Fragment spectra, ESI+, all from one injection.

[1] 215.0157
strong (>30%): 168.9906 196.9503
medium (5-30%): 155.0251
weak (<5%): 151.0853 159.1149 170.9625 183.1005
Composition C6H8NaO7+; not identified further. A better scan would help confirm this. Much of the strong signal is not assigned to this ion. Retention time: 3.7 min.

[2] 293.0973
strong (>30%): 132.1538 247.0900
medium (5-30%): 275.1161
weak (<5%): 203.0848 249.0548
Ion formula probably C10H17N2O8+. Another ion of the same compound would help confirm this. Much of the strong signal is not assigned to this ion. Retention time: 3.7 min.

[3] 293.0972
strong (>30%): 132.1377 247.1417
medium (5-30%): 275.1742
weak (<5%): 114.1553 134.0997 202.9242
Ion formula probably C10H17N2O8+. Another ion of the same compound would help confirm this. Much of the strong signal is not assigned to this ion. Retention time: 3.6 min.

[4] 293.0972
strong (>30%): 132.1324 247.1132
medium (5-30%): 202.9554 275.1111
Reads as metal adduct ion. A better scan would help confirm this. Retention time: 3.6 min.

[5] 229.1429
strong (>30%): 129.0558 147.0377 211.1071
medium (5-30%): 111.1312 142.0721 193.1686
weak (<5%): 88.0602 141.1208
Ion formula probably C12H21O4+. A better scan would help confirm this. Much of the strong signal is not assigned to this ion. Retention time: 3.7 min.

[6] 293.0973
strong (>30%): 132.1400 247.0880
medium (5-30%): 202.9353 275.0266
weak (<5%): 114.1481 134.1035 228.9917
Ion formula probably C10H17N2O8+. Another ion of the same compound would help confirm this. Much of the strong signal is not assigned to this ion. Retention time: 3.7 min.

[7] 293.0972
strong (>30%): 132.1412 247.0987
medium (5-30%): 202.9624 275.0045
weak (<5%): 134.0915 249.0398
Ion formula probably C10H17N2O8+. Another ion of the same compound would help confirm this. Much of the strong signal is not assigned to this ion. Retention time: 3.7 min.

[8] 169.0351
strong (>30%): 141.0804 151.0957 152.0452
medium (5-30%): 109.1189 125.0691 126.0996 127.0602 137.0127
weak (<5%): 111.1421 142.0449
Composition C5H5N4O3+; not identified further. A better scan would help confirm this. Much of the strong signal is not assigned to this ion. Retention time: 3.7 min.

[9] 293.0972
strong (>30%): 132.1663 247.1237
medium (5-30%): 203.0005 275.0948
Reads as metal adduct ion. A better scan would help confirm this. Retention time: 3.7 min.

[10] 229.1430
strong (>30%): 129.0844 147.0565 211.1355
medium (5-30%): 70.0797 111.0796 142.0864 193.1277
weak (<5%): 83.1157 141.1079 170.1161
Ion C12H21O4+, likely [M+H]+ of C12H20O4; structure open. Much of the strong signal is not assigned to this ion. Retention time: 3.7 min.

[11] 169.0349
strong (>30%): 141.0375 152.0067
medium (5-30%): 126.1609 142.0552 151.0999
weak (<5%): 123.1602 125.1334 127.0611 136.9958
Ion formula probably C5H5N4O3+. A better scan would help confirm this. Retention time: 3.6 min.

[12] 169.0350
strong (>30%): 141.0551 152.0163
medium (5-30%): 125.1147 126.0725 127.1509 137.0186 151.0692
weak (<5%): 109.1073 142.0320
Ion formula probably C5H5N4O3+. A better scan would help confirm this. Much of the strong signal is not assigned to this ion. Retention time: 3.7 min.

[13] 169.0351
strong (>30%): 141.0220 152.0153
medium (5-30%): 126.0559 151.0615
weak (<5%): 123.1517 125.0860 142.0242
Composition C5H5N4O3+; not identified further. A better scan would help confirm this. Much of the strong signal is not assigned to this ion. Retention time: 3.6 min.

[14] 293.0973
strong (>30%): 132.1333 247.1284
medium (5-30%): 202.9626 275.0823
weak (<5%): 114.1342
Ion formula probably C10H17N2O8+. Another ion of the same compound would help confirm this. Much of the strong signal is not assigned to this ion. Retention time: 3.8 min.

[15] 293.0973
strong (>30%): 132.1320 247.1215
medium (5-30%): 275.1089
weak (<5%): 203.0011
Ion formula probably C10H17N2O8+. Another ion of the same compound would help confirm this. Much of the strong signal is not assigned to this ion. Retention time: 3.6 min.

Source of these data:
Source: Homo sapiens
MS platform: LTQ Orbitrap Velos (Thermo Scientific)
Preparation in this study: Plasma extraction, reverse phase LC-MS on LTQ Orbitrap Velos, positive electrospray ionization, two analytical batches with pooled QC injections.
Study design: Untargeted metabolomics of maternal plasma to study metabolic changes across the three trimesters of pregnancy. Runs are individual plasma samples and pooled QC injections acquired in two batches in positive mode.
Material: maternal plasma
Title: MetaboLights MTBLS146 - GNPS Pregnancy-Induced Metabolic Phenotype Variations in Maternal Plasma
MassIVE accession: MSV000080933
